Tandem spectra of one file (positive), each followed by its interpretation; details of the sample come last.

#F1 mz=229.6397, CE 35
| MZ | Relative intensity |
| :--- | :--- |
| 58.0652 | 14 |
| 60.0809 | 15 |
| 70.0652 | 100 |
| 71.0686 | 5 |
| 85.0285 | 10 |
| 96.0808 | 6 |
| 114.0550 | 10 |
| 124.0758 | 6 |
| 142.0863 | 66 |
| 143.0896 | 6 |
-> No confident match or formula. The spectrum may be mixed. Elutes at 165 s.

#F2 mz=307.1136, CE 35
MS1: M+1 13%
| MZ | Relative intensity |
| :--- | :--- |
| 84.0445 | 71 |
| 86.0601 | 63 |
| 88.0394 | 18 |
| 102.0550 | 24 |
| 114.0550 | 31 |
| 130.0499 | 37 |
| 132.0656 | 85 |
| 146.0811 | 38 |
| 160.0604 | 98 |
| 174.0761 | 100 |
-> Best ion formula, uncertain: C11H19N2O8+. (p = 0.71). Elutes at 147 s.
Structure candidates for C11H18N2O8 [M+H]+, most likely first: CC(CN(CC(=O)O)CC(=O)O)N(CC(=O)O)CC(=O)O: 20%; CC(C(=O)O)N(CCN(CC(=O)O)CC(=O)O)CC(=O)O: 4%; not listed: 76%
Annotated peaks: m/z 174.0761 C7H12NO4+ (C4H7NO4 lost); m/z 160.0604 C6H10NO4+ (C5H9NO4 lost); m/z 146.0811 C6H12NO3+ (C5H7NO5 lost); m/z 132.0656 C5H10NO3+ (C6H9NO5 lost); m/z 130.0499 C5H8NO3+ (C6H11NO5 lost); m/z 114.0550 C5H8NO2+ (C6H11NO6 lost); m/z 102.0550 C4H8NO2+; m/z 88.0394 C3H6NO2+; m/z 86.0601 C4H8NO+; m/z 84.0445 C4H6NO+

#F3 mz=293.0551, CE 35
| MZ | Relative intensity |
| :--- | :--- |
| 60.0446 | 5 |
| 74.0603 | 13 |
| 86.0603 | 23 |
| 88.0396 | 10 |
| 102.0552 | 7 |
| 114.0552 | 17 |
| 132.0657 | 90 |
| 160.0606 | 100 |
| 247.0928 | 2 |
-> Formula candidates: C8H13N4O6S+ 0.54. The first would be C8H12N4O6S as [M+H]+. Assuming C8H13N4O6S+: main product ions: 160.0606 C6H10NO4+, 132.0657 C5H10NO3+, 114.0552 C5H8NO2+, 102.0552 C4H8NO2+, 88.0396 C3H6NO2+, 86.0603 C4H8NO+, 74.0603 C3H8NO+, 60.0446 C2H6NO+. The spectrum may be mixed. Elutes at 124 s.

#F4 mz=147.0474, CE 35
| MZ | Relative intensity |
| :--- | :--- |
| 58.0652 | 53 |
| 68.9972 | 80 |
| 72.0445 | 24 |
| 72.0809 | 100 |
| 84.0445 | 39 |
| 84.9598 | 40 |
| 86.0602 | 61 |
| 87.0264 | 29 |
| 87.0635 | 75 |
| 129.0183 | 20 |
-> Losses from the precursor: C2H4O2 to 87.0264. Low-mass fragments fit 86.0602 C4H8NO+, 84.0445 C4H6NO+, 72.0445 C3H6NO+. Possible markers: 84.0445 (glutamate or glutamine fragment). Elutes at 160 s.

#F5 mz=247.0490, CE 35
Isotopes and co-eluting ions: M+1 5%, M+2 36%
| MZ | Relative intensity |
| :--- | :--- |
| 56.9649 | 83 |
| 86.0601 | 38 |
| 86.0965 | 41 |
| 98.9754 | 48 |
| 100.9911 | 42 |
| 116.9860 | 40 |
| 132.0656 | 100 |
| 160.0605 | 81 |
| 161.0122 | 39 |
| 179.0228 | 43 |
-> Losses from the precursor: C6H10O4 to 100.9911. Low-mass fragments fit 160.0605 C6H10NO4+, 132.0656 C5H10NO3+, 86.0601 C4H8NO+. Elutes at 124 s.

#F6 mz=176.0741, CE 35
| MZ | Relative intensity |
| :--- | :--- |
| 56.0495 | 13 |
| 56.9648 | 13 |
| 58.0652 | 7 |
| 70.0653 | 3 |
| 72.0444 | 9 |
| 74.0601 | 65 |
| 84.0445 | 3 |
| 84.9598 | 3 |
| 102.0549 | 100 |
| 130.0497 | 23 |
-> Likely formula C7H13NO2S ([M+H]+, ion C7H14NO2S+). (p = 0.76) The spectrum may be mixed. Elutes at 162 s.
Annotated peaks: m/z 102.0549 C4H8NO2+ (C3H6S lost); m/z 74.0601 C3H8NO+ (C4H6OS lost); m/z 72.0444 C3H6NO+ (C4H8OS lost); m/z 58.0652 C3H8N+ (C4H6O2S lost); m/z 56.0495 C3H6N+ (C4H8O2S lost)

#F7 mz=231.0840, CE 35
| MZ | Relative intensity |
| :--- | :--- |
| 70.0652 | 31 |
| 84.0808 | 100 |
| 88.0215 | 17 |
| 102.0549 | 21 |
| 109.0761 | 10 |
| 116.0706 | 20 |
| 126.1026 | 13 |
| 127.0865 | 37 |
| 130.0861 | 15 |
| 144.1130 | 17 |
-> Low-mass fragments fit 127.0865 C6H11N2O+, 109.0761 C6H9N2+, 102.0549 C4H8NO2+, 84.0808 C5H10N+, 70.0652 C4H8N+. Possible markers: 84.0808 (lysine or pipecolate immonium), 70.0652 (proline immonium). Formula candidates: C6H11N6O4+ 0.17. The spectrum may be mixed. Elutes at 128 s.

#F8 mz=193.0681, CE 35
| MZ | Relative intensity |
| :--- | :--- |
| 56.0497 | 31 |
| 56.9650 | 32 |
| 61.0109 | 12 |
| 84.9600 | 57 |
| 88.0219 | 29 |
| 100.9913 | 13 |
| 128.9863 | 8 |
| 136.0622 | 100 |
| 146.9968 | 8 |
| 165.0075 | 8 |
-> Low-mass fragments fit 56.0497 C3H6N+. Elutes at 155 s.

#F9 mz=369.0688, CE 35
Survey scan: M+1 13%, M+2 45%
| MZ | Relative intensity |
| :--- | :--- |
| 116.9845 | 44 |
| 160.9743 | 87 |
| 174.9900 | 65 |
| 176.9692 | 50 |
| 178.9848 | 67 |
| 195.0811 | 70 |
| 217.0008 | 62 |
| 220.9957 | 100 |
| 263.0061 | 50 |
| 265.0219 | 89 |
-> Formula candidates: C11H18N2O10P+ 0.17. Elutes at 122 s.

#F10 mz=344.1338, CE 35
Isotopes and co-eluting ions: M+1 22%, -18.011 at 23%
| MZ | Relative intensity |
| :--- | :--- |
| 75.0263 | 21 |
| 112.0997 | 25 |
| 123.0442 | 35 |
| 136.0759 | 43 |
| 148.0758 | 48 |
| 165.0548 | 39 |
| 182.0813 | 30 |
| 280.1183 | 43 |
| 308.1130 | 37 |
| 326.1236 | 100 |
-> Likely N-Fructosyl tyrosine, O=C(O)C(Cc1ccc(O)cc1)NCC1(O)OC(CO)C(O)C1O or a close isomer (C15H21NO8, [M+H]+). Likely class: Carboxylic acids and derivatives. (p = 0.81). Elutes at 140 s.
Structure candidates for C15H21NO8 [M+H]+, most likely first: N-(1-deoxy-fructopyranos-1-yl)-tyrosine betaine, O=C(O)C(Cc1ccc(O)cc1)NCC1(O)OCC(O)C(O)C1O: 18%; N-Fructosyl tyrosine, O=C(O)C(Cc1ccc(O)cc1)NCC1(O)OC(CO)C(O)C1O: 17%; O=C(O)C(Cc1ccc(O)cc1)NCC(=O)C(O)C(O)C(O)CO: 3%; not listed: 62%
Annotated peaks: m/z 326.1236 C15H20NO7+ (H2O lost); m/z 308.1130 C15H18NO6+ (2 H2O lost); m/z 280.1183 C14H18NO5+ (CH2O2 + H2O lost); m/z 182.0813 C9H12NO3+ (C6H10O5 lost); m/z 165.0548 C9H9O3+ (C6H13NO5 lost); m/z 148.0758 C9H10NO+ (C6H12O7 lost); m/z 136.0759 C8H10NO+; m/z 123.0442 C7H7O2+

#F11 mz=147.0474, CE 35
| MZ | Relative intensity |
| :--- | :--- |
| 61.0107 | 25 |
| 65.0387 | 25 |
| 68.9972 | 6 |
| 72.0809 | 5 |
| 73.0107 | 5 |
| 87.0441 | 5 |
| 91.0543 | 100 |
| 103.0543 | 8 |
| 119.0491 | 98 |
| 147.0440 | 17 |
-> Composition C6H11O2S+; not identified further. This ion alone may not settle the call. The spectrum may be mixed. Elutes at 134 s.

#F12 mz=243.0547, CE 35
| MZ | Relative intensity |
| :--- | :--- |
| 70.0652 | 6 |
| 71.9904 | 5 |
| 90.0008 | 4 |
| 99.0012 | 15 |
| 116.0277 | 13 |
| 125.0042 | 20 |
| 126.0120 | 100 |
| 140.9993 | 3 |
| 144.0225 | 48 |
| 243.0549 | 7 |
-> Tentatively CON=C(C(=O)NCC=O)c1csc(N)n1 (C8H10N4O3S, [M+H]+). (p = 0.61). Elutes at 142 s.
Structure candidates for C8H10N4O3S [M+H]+, most likely first: CON=C(C(=O)NCC=O)c1csc(N)n1: 61%; not listed: 39%
Annotated peaks: m/z 243.0549 C8H11N4O3S+ (precursor); m/z 144.0225 C4H6N3OS+ (C4H5NO2 lost); m/z 126.0120 C4H4N3S+ (C4H7NO3 lost); m/z 125.0042 C4H3N3S+•; m/z 116.0277 C3H6N3S+ (C5H5NO3 lost); m/z 99.0012 C3H3N2S+ (C5H8N2O3 lost); m/z 71.9904 C2H2NS+ (C6H9N3O3 lost); m/z 70.0652 C4H8N+ (C4H3N3O3S lost)

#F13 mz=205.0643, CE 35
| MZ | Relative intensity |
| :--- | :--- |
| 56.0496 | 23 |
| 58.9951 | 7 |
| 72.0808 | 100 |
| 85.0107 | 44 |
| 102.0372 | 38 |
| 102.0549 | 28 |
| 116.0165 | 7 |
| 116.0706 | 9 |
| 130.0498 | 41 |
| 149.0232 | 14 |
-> Best ion formula, uncertain: C7H13N2O3S+. The call may need more than this one scan. (p = 0.84) The spectrum may be mixed. Elutes at 122 s.
Structure candidates for C7H12N2O3S [M+H]+, most likely first: 2-[(2-methyl-1,3-thiazolidine-4-carbonyl)amino]acetic acid, CC1NC(C(=O)NCC(=O)O)CS1: 17%; C=CSCC(N)C(=O)NCC(=O)O (in silico): 3%; not listed: 80%
Annotated peaks: m/z 130.0498 C5H8NO3+ (C2H5NS lost); m/z 116.0706 C5H10NO2+ (C2H3NOS lost); m/z 116.0165 C4H6NOS+ (C3H7NO2 lost); m/z 102.0549 C4H8NO2+ (C3H5NOS lost); m/z 102.0372 C4H8NS+ (C3H5NO3 lost); m/z 85.0107 C4H5S+ (C3H8N2O3 lost); m/z 72.0808 C4H10N+ (C3H3NO3S lost); m/z 58.9951 C2H3S+ (C5H10N2O3 lost); m/z 56.0496 C3H6N+ (C4H7NO3S lost)

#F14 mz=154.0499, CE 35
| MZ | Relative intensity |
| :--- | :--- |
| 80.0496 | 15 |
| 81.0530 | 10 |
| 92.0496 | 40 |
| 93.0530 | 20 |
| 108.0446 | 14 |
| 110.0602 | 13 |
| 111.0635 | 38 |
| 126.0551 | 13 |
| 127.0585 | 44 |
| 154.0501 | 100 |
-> Best ion formula, uncertain: C7H8NO3+. The spectrum may be mixed. Elutes at 175 s.

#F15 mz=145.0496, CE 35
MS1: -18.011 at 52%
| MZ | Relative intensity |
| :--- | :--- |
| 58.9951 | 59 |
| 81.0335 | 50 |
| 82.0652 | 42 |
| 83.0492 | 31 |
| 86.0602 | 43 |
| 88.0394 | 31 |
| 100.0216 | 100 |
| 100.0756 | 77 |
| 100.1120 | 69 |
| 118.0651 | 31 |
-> Composition C6H9O4+; not identified further. A better scan would help confirm this. Much of the strong signal is not assigned to this ion. Elutes at 173 s.

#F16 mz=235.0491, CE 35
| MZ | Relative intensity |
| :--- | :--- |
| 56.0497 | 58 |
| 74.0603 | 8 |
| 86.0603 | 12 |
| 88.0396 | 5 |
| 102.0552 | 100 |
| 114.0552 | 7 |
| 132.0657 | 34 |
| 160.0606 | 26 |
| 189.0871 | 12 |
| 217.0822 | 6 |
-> Low-mass fragments fit 160.0606 C6H10NO4+, 132.0657 C5H10NO3+, 114.0552 C5H8NO2+, 102.0552 C4H8NO2+, 88.0396 C3H6NO2+, 86.0603 C4H8NO+, 74.0603 C3H8NO+, 56.0497 C3H6N+. Formula candidates: C6H11N4O4S+ 0.25. The spectrum may be mixed. Elutes at 173 s.

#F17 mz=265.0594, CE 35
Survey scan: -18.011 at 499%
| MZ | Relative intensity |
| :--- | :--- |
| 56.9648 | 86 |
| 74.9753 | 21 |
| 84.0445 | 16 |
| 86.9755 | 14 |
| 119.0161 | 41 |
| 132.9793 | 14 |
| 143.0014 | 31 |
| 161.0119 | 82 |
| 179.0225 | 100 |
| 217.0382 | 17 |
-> Low-mass fragments fit 84.0445 C4H6NO+. Possible markers: 84.0445 (glutamate or glutamine fragment). Elutes at 133 s.

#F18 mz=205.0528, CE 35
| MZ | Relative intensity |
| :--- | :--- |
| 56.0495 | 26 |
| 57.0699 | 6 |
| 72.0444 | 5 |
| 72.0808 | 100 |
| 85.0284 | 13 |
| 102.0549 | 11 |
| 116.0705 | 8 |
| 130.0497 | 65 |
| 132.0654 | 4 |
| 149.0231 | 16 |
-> Best ion formula, uncertain: C8H13O4S+. This ion alone may not settle the call. Much of the strong signal is not assigned to this ion. The spectrum may be mixed. Elutes at 158 s.

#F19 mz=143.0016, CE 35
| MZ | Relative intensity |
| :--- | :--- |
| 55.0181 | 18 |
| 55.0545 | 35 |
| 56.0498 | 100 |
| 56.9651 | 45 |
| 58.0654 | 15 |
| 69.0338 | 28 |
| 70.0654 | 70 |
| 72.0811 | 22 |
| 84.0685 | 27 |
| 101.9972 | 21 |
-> Low-mass fragments fit 55.0181 C3H3O+. The spectrum may be mixed. Elutes at 128 s.

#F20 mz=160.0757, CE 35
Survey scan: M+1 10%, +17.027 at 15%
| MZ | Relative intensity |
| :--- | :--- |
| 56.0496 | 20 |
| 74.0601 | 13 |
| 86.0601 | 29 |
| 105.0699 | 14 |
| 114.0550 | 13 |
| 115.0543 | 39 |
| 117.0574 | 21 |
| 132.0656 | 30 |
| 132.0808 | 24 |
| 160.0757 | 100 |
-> Likely formula C10H9NO ([M+H]+, ion C10H10NO+). (p = 0.74). Elutes at 170 s.
Annotated peaks: m/z 160.0757 C10H10NO+ (precursor); m/z 132.0808 C9H10N+ (CO lost); m/z 117.0574 C8H7N+•; m/z 115.0543 C9H7+ (CH3NO lost); m/z 105.0699 C8H9+ (C2HNO lost); m/z 56.0496 C3H6N+ (C7H4O lost)

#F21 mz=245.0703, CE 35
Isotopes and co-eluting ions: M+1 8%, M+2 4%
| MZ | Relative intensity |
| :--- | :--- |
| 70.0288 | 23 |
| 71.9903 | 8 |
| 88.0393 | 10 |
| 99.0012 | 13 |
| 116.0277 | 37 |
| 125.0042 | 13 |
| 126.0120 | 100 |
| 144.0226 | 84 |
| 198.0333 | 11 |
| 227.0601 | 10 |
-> Tentatively CON=C(C(=O)NCCO)c1csc(N)n1 (C8H12N4O3S, [M+H]+). (p = 0.56). Elutes at 161 s.
Structure candidates for C8H12N4O3S [M+H]+, most likely first: CON=C(C(=O)NCCO)c1csc(N)n1: 56%; not listed: 44%
Annotated peaks: m/z 227.0601 C8H11N4O2S+ (H2O lost); m/z 198.0333 C7H8N3O2S+ (CH5NO lost); m/z 144.0226 C4H6N3OS+ (C4H7NO2 lost); m/z 126.0120 C4H4N3S+ (C4H9NO3 lost); m/z 125.0042 C4H3N3S+•; m/z 116.0277 C3H6N3S+ (C5H7NO3 lost); m/z 99.0012 C3H3N2S+ (C5H10N2O3 lost); m/z 88.0393 C3H6NO2+ (C5H7N3OS lost); m/z 71.9903 C2H2NS+ (C6H11N3O3 lost); m/z 70.0288 C3H4NO+ (C5H9N3O2S lost)

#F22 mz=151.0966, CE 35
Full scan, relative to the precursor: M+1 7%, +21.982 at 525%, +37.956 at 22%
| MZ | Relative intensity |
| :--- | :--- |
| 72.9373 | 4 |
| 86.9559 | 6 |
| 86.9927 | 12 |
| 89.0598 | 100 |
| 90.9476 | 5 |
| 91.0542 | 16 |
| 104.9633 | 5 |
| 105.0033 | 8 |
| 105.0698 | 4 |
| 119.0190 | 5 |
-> Likely formula C6H14O4 ([M+H]+, ion C6H15O4+). (p = 0.78). Elutes at 175 s.
Structure candidates for C6H14O4 [M+H]+, most likely first: Triethylene glycol, OCCOCCOCCO: 32%; not listed: 68%
Annotated peaks: m/z 89.0598 C4H9O2+ (C2H6O2 lost)

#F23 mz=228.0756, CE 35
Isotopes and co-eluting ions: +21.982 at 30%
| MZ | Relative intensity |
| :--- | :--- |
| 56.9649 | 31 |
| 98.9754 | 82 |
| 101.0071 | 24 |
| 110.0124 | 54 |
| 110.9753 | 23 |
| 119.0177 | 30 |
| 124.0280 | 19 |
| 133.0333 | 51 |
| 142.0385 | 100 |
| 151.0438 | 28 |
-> No confident match or formula. Elutes at 123 s.

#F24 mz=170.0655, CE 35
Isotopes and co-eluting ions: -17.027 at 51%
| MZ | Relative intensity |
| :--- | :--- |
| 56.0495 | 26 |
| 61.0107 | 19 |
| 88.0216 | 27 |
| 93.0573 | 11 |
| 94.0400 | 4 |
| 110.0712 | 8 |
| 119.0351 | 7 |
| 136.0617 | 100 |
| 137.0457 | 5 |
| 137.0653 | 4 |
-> Low-mass fragments fit 136.0617 C5H6N5+. Possible markers: 136.0617 (protonated adenine). Elutes at 156 s.

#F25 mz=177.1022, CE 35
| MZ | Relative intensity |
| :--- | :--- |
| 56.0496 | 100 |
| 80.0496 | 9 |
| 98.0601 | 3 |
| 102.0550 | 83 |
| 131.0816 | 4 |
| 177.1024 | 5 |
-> [M+H]+ of C10H12N2O, probably cotinine, CN1C(=O)CCC1c1cccnc1. (p = 0.82) The spectrum may be mixed. Elutes at 141 s.
Structure candidates for C10H12N2O [M+H]+, most likely first: cotinine, CN1C(=O)CCC1c1cccnc1: 82%; not listed: 18%
Annotated peaks: m/z 177.1024 C10H13N2O+ (precursor); m/z 80.0496 C5H6N+ from *c1cccnc1; m/z 56.0496 C3H6N+ (C7H7NO lost)

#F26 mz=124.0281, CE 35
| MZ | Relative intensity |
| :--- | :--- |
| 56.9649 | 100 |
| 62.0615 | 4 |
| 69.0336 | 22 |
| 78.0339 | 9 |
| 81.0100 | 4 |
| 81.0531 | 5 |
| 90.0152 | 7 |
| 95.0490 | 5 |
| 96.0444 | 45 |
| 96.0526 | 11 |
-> Low-mass fragments fit 78.0339 C5H4N+. Elutes at 124 s.

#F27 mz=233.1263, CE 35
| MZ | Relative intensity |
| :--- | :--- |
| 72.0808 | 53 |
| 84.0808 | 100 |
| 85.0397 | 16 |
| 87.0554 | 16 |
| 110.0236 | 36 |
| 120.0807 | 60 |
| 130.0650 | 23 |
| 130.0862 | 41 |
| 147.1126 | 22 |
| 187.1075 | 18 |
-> Low-mass fragments fit 130.0862 C6H12NO2+, 120.0807 C8H10N+, 110.0236 C5H4NO2+, 87.0554 C3H7N2O+, 85.0397 C3H5N2O+, 84.0808 C5H10N+, 72.0808 C4H10N+. Possible markers: 120.0807 (phenylalanine immonium), 84.0808 (lysine or pipecolate immonium). The spectrum may be mixed. Elutes at 164 s.

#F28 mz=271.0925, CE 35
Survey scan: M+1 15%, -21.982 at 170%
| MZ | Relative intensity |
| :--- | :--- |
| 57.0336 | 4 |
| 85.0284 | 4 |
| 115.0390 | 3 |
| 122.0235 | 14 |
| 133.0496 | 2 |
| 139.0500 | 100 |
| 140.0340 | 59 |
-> Likely formula C11H14N2O6 ([M+H]+, ion C11H15N2O6+). (p = 0.86). Elutes at 170 s.
Structure candidates for C11H14N2O6 [M+H]+, most likely first: 1 Beta-ribofuranosylpyridin-4-one 3-carboxamide, NC(=O)c1cn(C2OC(CO)C(O)C2O)ccc1=O: 14%; NC(=O)c1cccn(C2OC(CO)C(O)C2O)c1=O: 6%; not listed: 80%
Annotated peaks: m/z 140.0340 C6H6NO3+ (C5H9NO3 lost); m/z 139.0500 C6H7N2O2+ (C5H8O4 lost); m/z 122.0235 C6H4NO2+ (C5H11NO4 lost); m/z 85.0284 C4H5O2+ (C7H10N2O4 lost)

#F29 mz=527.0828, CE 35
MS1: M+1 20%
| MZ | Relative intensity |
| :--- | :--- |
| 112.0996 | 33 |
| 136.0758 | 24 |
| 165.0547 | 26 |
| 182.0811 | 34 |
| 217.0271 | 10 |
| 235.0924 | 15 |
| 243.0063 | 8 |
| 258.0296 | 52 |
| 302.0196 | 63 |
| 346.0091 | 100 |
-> Low-mass fragments fit 136.0758 C8H10NO+. Possible markers: 136.0758 (tyrosine immonium). Elutes at 134 s.

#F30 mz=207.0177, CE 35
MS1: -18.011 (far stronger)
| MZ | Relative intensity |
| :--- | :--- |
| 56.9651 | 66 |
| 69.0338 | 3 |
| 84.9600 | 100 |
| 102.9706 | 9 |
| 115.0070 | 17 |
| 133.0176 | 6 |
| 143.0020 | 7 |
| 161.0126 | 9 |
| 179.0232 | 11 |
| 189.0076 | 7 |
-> Likely calcium adduct ion: CaC5H11O6+. (p = 0.79). Elutes at 139 s.

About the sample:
Instrument: Thermo Orbitrap ID-X tribrid
Sample: run type: pooled QC; chromatography: Reversed phase; Thermo Accucore C18 (100 2.1mm, 2.6um); material: Blood (plasma)
Data set: Metabolomics of COVID patients
